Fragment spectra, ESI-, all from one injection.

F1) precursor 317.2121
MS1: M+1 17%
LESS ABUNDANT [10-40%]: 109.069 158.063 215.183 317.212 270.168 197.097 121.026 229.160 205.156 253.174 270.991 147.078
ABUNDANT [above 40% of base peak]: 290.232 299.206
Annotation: Ion formula probably C20H29O3-. Much of the strong signal is not assigned to this ion. Elutes at 2.9 min. Collision energy 20.

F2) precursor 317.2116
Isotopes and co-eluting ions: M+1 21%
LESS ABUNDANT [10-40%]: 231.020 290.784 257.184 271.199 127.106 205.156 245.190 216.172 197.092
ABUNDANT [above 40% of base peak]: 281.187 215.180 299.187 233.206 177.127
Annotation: The ion is C20H29O3-. This scan alone may not settle the call. Much of the strong signal is not assigned to this ion. Elutes at 2.9 min. Collision energy 20.

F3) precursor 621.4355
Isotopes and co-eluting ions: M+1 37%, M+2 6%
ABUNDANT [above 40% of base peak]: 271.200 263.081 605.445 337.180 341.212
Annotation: Ion formula probably C36H61O8-. This scan alone may not settle the call. Elutes at 3.5 min. Collision energy 20.

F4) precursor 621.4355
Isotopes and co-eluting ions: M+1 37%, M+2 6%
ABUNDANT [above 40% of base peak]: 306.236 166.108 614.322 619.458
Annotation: Ion formula probably C36H61O8-. This scan alone may not settle the call. Much of the strong signal is not assigned to this ion. Elutes at 3.5 min. Collision energy 20.

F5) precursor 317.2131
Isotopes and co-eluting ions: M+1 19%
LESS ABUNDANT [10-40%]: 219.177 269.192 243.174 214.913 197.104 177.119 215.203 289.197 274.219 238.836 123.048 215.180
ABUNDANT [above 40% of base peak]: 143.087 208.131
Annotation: Ion formula probably C20H29O3-. Elutes at 3.2 min. Collision energy 20.

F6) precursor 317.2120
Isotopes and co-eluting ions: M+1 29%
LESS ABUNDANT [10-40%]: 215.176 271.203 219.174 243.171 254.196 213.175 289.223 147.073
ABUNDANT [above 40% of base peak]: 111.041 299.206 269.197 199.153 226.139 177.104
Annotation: Ion formula probably C20H29O3-. Much of the strong signal is not assigned to this ion. Elutes at 2.9 min. Collision energy 20.

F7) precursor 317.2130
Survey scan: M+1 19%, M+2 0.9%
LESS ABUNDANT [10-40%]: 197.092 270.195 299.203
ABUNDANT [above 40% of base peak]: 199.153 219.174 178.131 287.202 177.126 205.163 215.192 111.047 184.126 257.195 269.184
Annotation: Ion formula probably C20H29O3-. Much of the strong signal is not assigned to this ion. Elutes at 3.2 min. Collision energy 20.

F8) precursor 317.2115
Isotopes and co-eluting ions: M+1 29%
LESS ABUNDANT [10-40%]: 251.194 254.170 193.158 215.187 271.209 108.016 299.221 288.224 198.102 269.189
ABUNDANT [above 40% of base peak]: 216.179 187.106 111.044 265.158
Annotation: The ion is C20H29O3-. This scan alone may not settle the call. Much of the strong signal is not assigned to this ion. Elutes at 2.9 min. Collision energy 20.

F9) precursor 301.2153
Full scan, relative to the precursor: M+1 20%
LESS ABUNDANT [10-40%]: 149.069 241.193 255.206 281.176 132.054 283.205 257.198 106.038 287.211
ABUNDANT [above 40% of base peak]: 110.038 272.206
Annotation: Neutral losses: H2O to 283.205, C2H4O2 to 241.193. No formula scored well. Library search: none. Elutes at 3.1 min. Collision energy 20.

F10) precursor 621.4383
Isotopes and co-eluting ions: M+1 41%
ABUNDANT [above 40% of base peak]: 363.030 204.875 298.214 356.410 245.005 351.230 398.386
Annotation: Ion formula probably C36H61O8-. This scan alone may not settle the call. Much of the strong signal is not assigned to this ion. Elutes at 3.5 min. Collision energy 20.

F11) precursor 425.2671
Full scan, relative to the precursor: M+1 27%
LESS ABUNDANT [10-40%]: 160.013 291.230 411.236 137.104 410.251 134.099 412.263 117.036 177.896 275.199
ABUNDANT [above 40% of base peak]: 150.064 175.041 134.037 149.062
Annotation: No formula scored well. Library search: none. Elutes at 2.9 min. Collision energy 20.

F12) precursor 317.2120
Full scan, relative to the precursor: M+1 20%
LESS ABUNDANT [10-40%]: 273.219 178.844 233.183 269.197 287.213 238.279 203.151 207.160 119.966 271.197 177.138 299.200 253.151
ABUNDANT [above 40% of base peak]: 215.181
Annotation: Ion formula probably C20H29O3-. Much of the strong signal is not assigned to this ion. Elutes at 3.2 min. Collision energy 20.

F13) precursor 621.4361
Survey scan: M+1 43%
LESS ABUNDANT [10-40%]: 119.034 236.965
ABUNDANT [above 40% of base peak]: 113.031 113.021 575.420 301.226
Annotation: The ion is C36H61O8-. This scan alone may not settle the call. Much of the strong signal is not assigned to this ion. Elutes at 3.4 min. Collision energy 20.

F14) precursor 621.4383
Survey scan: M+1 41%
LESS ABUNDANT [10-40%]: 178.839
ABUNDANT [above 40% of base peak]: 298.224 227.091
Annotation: Ion formula probably C36H61O8-. This scan alone may not settle the call. Much of the strong signal is not assigned to this ion. Elutes at 3.5 min. Collision energy 20.

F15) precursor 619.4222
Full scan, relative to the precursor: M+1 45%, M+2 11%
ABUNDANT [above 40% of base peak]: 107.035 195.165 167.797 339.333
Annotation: Ion formula probably C36H59O8-. This scan alone may not settle the call. Much of the strong signal is not assigned to this ion. Elutes at 3.3 min. Collision energy 20.

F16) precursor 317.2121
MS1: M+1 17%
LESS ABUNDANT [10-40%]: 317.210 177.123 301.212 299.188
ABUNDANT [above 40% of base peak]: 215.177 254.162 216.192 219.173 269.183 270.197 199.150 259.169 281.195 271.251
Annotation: Ion formula probably C20H29O3-. Much of the strong signal is not assigned to this ion. Elutes at 2.9 min. Collision energy 20.

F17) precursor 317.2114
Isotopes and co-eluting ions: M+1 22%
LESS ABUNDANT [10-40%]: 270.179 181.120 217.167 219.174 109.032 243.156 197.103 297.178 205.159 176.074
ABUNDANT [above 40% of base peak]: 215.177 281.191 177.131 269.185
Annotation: Ion formula probably C20H29O3-. Much of the strong signal is not assigned to this ion. Elutes at 2.9 min. Collision energy 20.

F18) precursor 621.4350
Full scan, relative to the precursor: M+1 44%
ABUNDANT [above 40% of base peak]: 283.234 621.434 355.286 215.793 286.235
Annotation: Ion formula probably C36H61O8-. This scan alone may not settle the call. Much of the strong signal is not assigned to this ion. Elutes at 3.4 min. Collision energy 20.

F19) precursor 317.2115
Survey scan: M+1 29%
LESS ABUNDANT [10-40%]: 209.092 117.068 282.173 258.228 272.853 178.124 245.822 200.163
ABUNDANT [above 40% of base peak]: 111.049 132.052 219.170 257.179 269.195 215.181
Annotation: Ion formula probably C20H29O3-. This scan alone may not settle the call. Much of the strong signal is not assigned to this ion. Elutes at 2.9 min. Collision energy 20.

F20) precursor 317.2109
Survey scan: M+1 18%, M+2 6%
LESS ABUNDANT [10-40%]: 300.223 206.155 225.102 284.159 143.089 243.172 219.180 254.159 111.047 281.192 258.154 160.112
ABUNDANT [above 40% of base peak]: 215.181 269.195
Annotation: Ion formula probably C20H29O3-. This scan alone may not settle the call. Much of the strong signal is not assigned to this ion. Elutes at 3.2 min. Collision energy 20.

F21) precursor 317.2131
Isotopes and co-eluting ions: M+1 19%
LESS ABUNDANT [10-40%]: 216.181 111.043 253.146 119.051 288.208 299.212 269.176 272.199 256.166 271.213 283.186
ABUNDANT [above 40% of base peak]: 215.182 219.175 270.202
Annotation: Ion formula probably C20H29O3-. This scan alone may not settle the call. Elutes at 3.2 min. Collision energy 20.
Peak formulas, by exact mass: 219.175 = C15H23O- (C5H6O2 lost); 215.182 = C16H23- (C4H6O3 lost); 119.051 = C8H7O- (C12H22O2 lost)

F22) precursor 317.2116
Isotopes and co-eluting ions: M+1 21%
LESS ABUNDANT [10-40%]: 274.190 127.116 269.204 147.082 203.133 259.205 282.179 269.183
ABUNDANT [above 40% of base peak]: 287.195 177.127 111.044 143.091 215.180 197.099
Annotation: Ion formula probably C20H29O3-. Much of the strong signal is not assigned to this ion. Elutes at 2.9 min. Collision energy 20.

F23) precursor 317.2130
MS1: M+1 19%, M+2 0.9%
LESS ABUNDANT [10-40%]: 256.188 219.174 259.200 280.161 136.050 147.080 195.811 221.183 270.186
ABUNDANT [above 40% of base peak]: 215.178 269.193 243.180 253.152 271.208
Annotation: Ion formula probably C20H29O3-. Much of the strong signal is not assigned to this ion. Elutes at 3.2 min. Collision energy 20.

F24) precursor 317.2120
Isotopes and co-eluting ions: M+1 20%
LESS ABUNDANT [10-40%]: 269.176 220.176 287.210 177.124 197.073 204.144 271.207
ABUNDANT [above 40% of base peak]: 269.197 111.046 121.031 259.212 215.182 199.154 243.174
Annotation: Ion formula probably C20H29O3-. Much of the strong signal is not assigned to this ion. Elutes at 3.2 min. Collision energy 20.

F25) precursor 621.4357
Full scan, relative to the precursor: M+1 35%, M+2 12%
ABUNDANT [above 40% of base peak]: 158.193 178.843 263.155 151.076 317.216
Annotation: Ion formula probably C36H61O8-. This scan alone may not settle the call. Much of the strong signal is not assigned to this ion. Elutes at 3.4 min. Collision energy 20.

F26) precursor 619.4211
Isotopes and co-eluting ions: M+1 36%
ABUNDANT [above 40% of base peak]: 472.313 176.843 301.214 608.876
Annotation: Ion formula probably C36H59O8-. This scan alone may not settle the call. Much of the strong signal is not assigned to this ion. Elutes at 3.3 min. Collision energy 20.

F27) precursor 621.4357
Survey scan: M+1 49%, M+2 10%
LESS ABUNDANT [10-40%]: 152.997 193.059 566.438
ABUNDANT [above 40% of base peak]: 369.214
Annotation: Ion formula probably C36H61O8-. This scan alone may not settle the call. Much of the strong signal is not assigned to this ion. Elutes at 3.4 min. Collision energy 20.

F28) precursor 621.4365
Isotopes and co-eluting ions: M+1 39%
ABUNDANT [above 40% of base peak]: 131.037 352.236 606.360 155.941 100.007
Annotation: Ion formula probably C36H61O8-. Much of the strong signal is not assigned to this ion. Elutes at 3.4 min. Collision energy 20.

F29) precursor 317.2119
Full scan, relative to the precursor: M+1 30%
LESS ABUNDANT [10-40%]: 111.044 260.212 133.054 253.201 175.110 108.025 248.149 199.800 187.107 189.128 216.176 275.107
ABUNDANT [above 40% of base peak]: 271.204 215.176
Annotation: Ion formula probably C20H29O3-. Much of the strong signal is not assigned to this ion. Elutes at 2.9 min. Collision energy 20.

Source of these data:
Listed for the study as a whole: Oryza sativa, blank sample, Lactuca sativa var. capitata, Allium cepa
MS platform: Waters Xevo G2 Q-Tof
Sample: tissue: rhizome; organism: Zingiber officinale
Title: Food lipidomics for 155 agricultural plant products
